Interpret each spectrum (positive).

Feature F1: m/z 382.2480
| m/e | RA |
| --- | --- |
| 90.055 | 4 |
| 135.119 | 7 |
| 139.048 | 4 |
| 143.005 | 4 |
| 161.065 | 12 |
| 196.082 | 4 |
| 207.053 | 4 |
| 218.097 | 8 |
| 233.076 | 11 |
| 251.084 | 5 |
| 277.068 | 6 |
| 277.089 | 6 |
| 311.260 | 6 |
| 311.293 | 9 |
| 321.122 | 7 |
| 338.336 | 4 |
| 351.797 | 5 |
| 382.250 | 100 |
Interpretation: Low-mass fragments fit 90.055 C3H8NO2+. tR 8.0 min.

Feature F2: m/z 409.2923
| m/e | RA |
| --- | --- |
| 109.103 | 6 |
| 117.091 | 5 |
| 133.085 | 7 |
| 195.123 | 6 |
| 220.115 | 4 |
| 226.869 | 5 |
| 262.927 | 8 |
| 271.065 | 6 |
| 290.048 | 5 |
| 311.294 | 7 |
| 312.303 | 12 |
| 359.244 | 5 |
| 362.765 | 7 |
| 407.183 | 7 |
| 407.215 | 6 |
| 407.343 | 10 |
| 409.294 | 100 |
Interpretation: Tentative composition C22H42NaO5+. This ion alone may not settle the call. tR 8.0 min.

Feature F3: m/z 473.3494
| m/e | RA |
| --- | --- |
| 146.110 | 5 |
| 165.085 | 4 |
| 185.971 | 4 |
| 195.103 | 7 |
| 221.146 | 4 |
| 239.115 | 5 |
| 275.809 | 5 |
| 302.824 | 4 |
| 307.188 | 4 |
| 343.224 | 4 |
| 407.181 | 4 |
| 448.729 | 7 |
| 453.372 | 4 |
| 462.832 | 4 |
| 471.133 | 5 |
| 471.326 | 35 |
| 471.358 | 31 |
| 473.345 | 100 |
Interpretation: Not annotated. tR 8.5 min.

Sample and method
Species: Homo sapiens
Acquired on: maXis impact HD
Preparation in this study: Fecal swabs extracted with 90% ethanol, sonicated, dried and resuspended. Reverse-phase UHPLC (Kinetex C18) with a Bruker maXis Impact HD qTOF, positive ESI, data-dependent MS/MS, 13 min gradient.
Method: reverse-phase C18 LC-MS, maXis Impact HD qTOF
Material: stool (fecal swab)
Extract: 90% ethanol-water
Title: American Gut Phase 1 - Metabolomics
Tags: human, stool, fecal, metabolome
Repository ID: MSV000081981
